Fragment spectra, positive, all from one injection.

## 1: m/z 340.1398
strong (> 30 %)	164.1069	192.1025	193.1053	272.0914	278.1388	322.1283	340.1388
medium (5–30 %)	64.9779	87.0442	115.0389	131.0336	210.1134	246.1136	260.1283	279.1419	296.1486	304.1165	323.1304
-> Best ion formula, uncertain: C16H22NO7+. (p = 0.65). Retention time: 0.4 min.
Peak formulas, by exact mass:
- 340.1388 = C16H22NO7+ precursor
- 322.1283 = C16H20NO6+ loss of H2O
- 304.1165 = C16H18NO5+ loss of 2 H2O
- 296.1486 = C15H22NO5+ loss of CO2
- 278.1388 = C15H20NO4+ loss of CH2O3
- 272.0914 = C15H14NO4+ loss of CH8O3
- 260.1283 = C15H18NO3+ loss of CH4O4
- 246.1136 = C14H16NO3+ loss of C2H6O4
- 210.1134 = C11H16NO3+
- 192.1025 = C11H14NO2+
- 164.1069 = C10H14NO+
- 131.0336 = C5H7O4+
- 115.0389 = C5H7O3+
- 87.0442 = C4H7O2+

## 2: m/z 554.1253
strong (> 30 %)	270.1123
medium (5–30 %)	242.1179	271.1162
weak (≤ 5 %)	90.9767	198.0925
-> Formula candidates: C23H28N3O9S2+ 0.15. Retention time: 2.9 min.

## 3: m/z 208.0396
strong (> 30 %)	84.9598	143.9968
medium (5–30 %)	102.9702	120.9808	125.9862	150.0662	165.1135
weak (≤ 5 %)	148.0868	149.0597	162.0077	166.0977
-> Probably not a sample metabolite as such: calcium adduct ion, CaC7H10N3O2+. (p = 0.80). Retention time: 4.5 min.

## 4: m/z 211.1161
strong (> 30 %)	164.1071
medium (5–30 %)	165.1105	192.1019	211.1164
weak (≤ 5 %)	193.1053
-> C11H16NO3+; most likely C11H15NO3 as [M+H]+. No structure assigned. What was isolated is the M+1 isotope of that ion. (p = 0.84). Retention time: 0.4 min.

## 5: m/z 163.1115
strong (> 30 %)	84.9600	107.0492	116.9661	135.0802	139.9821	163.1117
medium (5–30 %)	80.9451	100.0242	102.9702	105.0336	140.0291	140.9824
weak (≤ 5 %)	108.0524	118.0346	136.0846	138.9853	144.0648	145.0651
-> Composition C11H15O+; not identified further. Retention time: 3.8 min.

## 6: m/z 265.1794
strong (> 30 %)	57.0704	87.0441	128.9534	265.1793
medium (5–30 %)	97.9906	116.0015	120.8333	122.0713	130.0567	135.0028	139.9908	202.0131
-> Best ion formula, uncertain: C16H25O3+. Another ion of the same compound would help confirm this. (p = 0.54). Retention time: 4.9 min.
Peak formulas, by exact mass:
- 265.1793 = C16H25O3+ precursor
- 87.0441 = C4H7O2+
- 57.0704 = C4H9+

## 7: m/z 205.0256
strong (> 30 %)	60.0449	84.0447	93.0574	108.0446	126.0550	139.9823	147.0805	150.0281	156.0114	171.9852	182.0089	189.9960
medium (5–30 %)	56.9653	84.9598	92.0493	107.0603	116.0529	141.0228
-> Unknown. Retention time: 2.2 min.

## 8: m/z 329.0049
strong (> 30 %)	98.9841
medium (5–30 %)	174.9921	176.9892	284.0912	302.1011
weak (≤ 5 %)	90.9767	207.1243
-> Reads as inorganic or metal-containing ion. A better scan would help confirm this. (p = 0.78). Retention time: 4.6 min.

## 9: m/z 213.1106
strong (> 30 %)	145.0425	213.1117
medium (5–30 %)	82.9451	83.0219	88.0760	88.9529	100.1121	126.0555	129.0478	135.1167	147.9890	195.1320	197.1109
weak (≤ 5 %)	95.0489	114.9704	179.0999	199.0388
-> Best ion formula, uncertain: C11H17O4+. A better scan would help confirm this. Retention time: 2.9 min.

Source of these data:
Species: Mus musculus
Acquired on: Q Exactive
Preparation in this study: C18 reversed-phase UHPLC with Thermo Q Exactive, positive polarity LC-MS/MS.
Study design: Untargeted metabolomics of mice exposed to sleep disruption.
Sample metadata: material: standard mix; run type: standard; method: C18 reversed-phase UHPLC, positive mode, Q Exactive; strain: C57BL/6N
Study: ONR MouseStudy
